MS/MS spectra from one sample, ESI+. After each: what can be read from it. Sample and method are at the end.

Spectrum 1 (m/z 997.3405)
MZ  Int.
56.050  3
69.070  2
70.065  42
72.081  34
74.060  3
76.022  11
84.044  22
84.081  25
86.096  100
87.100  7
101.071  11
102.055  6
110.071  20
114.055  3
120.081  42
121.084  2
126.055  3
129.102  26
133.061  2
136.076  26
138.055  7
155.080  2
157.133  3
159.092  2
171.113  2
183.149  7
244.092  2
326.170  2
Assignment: Fragments with one fitting formula: 138.055 C7H8NO2+, 136.076 C8H10NO+, 129.102 C6H13N2O+, 120.081 C8H10N+, 110.071 C5H8N3+, 102.055 C4H8NO2+, 101.071 C4H9N2O+, 86.096 C5H12N+, 84.081 C5H10N+, 84.044 C4H6NO+, 72.081 C4H10N+, 70.065 C4H8N+. Formula: undetermined. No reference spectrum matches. Observed at 313 s.

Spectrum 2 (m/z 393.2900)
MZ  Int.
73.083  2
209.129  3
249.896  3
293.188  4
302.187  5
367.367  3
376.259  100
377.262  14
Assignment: Tentative composition C26H37N2O+. A better scan would help confirm this. Observed at 321 s.

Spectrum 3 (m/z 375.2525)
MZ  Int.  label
57.034  19  C3H5O+
67.055  18  C5H7+
69.070  28  C5H9+
71.086  100  C5H11+
81.070  20  C6H9+
91.054  34  C7H7+
99.080  29  C6H11O+
105.070  25  C8H9+
117.070  26  C9H9+
143.086  23  C11H11+
145.101  23  C11H13+
157.102  28  C12H13+
169.101  32  C13H13+
171.117  32  C13H15+
175.113  21
181.013  20
203.142  24  C14H19O+
265.783  20
283.204  23
299.164  23
301.215  38  C20H29O2+ loss of C3H6O2
375.255  77  precursor
Assignment: Tentative composition C23H35O4+. Confidence 0.76. Observed at 329 s.

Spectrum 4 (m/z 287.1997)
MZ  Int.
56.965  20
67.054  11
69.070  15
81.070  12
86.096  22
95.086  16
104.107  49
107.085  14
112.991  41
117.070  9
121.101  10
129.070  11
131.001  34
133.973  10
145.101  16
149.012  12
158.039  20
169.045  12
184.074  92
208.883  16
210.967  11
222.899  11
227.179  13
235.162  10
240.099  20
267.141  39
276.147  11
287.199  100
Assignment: Losses from the precursor: C2H4O2 to 227.179. Fragments with one fitting formula: 145.101 C11H13+, 129.070 C10H9+, 121.101 C9H13+, 107.085 C8H11+, 95.086 C7H11+, 86.096 C5H12N+, 81.070 C6H9+, 69.070 C5H9+, 67.054 C5H7+. Formula: undetermined. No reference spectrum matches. Observed at 348 s.

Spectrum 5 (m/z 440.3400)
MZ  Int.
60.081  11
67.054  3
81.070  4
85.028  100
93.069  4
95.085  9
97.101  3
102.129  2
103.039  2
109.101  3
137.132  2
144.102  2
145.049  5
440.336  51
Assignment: Fragments with one fitting formula: 95.085 C7H11+, 85.028 C4H5O2+, 60.081 C3H10N+. Formula: undetermined. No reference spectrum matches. Observed at 349 s.

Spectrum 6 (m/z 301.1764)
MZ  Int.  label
67.055  7  C5H7+
81.070  23  C6H9+
91.054  10  C7H7+
93.070  24  C7H9+
105.070  18  C8H9+
117.070  30  C9H9+
119.085  18  C9H11+
121.101  7  C9H13+
129.069  11  C10H9+
131.085  41  C10H11+
143.085  10  C11H11+
145.101  20  C11H13+
155.085  8  C12H11+
157.101  21  C12H13+
159.117  9  C12H15+
171.117  11  C13H15+
173.132  9  C13H17+
185.096  7
185.132  8  C14H17+
187.147  9  C14H19+
199.110  19
199.148  11  C15H19+
201.164  7  C15H21+
217.159  9  C15H21O+ loss of C2H5NaO2
255.210  9
265.193  8
283.205  30
301.176  100  precursor
Assignment: Tentative composition C17H26NaO3+. Confidence 0.60. Observed at 359 s.

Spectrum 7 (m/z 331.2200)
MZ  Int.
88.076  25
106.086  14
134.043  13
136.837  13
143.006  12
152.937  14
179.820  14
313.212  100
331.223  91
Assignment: Fragments with one fitting formula: 106.086 C4H12NO2+, 88.076 C4H10NO+. Formula: undetermined. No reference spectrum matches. Observed at 382 s.

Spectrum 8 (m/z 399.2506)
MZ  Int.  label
57.070  28  C4H9+ from *CCCC
58.004  5
60.081  8
83.086  7  C6H11+
85.028  100  C4H5O2+
101.096  12  C6H13O+ from *CCOCCCC
119.085  6  C9H11+
184.074  8
197.033  6
197.833  6
199.072  13  C6H16O5P+
214.930  7
242.215  6
336.874  6
341.178  28
359.190  14
367.910  9
399.248  51  precursor
Assignment: Likely Tri(butoxyethyl)phosphate, CCCCOCCOP(=O)(OCCOCCCC)OCCOCCCC (C18H39O7P, [M+H]+). Likely class: Organic phosphoric acids and derivatives. A better scan would help confirm this. Confidence 0.88. Observed at 391 s.
Chance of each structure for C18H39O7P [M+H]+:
Tri(butoxyethyl)phosphate, CCCCOCCOP(=O)(OCCOCCCC)OCCOCCCC 0.88
not listed 0.12

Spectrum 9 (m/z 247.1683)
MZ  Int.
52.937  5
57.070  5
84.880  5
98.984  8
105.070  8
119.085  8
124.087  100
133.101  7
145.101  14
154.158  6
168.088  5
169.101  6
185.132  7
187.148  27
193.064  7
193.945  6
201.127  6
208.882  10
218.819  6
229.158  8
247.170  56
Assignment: Tentative composition C16H23O2+. Observed at 393 s.

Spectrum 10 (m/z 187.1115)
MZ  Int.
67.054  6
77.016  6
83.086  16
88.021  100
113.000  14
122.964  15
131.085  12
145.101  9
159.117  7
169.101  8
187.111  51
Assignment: Composition C13H15O+; not identified further. A better scan would help confirm this. Observed at 396 s.

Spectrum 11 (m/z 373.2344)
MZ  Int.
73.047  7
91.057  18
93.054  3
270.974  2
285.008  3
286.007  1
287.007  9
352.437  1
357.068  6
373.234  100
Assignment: Tentative composition C21H34NaO4+. A better scan would help confirm this. Observed at 406 s.

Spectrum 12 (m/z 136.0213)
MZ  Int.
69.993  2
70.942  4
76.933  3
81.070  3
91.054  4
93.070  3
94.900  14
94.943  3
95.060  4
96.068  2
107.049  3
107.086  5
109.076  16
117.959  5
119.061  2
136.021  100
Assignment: Likely inorganic or metal-containing ion. A better scan would help confirm this. Confidence 0.78. Observed at 417 s.

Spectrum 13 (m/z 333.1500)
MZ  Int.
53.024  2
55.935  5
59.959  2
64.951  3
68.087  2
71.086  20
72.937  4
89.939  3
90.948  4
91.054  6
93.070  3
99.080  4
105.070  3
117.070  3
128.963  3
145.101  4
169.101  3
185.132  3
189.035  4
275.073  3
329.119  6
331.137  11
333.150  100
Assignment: Reads as iron adduct ion (FeC16H27N3O+). A better scan would help confirm this. Confidence 0.67. Observed at 449 s.

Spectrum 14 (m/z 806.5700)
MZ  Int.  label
52.986  4
59.050  11  C3H7O+
63.885  4
79.963  5
86.096  49  C5H12N+
93.964  5
97.101  6  C7H13+
146.982  100
149.142  6
184.073  54  C5H15NO4P+
434.021  6
441.199  5
Assignment: Tentative composition C46H81NO8P+. Another ion of the same compound would help confirm this. Confidence 0.76. Observed at 463 s.

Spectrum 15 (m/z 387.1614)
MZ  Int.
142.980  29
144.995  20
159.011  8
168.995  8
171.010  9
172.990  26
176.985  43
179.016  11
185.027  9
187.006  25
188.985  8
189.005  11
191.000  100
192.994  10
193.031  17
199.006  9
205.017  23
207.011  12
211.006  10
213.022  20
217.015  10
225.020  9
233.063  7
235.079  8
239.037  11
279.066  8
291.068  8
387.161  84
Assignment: Reads as calcium adduct ion (CaC16H31N2O4S+). Confidence 0.79. Observed at 464 s.

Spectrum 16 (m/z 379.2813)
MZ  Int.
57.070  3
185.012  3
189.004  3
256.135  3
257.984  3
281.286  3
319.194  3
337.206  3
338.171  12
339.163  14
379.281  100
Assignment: Composition C21H40NaO4+; not identified further. Another ion of the same compound would help confirm this. Observed at 472 s.

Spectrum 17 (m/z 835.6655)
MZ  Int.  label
71.073  4
81.070  3
86.096  40  C5H12N+
125.000  4
146.982  30  C2H5NaO4P+
184.073  100
185.076  6
317.030  3
353.754  3
465.347  3
712.963  4
801.697  3
Assignment: Tentative composition C47H93N2NaO6P+. Confidence 0.60. Observed at 473 s.

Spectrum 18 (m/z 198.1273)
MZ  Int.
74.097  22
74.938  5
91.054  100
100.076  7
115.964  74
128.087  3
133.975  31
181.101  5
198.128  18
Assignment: Composition C14H16N+; not identified further. Observed at 490 s.

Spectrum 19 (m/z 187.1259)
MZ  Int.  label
83.085  25  C6H11+
88.021  100  C3H6NS+ loss of C6H13N
104.061  5
122.964  24
141.031  5
145.980  6
154.062  5
173.971  7
187.125  41  precursor
Assignment: Ion C9H19N2S+, likely [M+H]+ of C9H18N2S; structure open. A better scan would help confirm this. Confidence 0.86. Observed at 493 s.

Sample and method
Source: Mus musculus
Acquired on: Q Exactive
Preparation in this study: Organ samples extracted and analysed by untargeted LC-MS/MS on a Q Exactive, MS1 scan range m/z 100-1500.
Material: lung
Sex: female
Study: ABX 3D Mouse Plates 22-28
MassIVE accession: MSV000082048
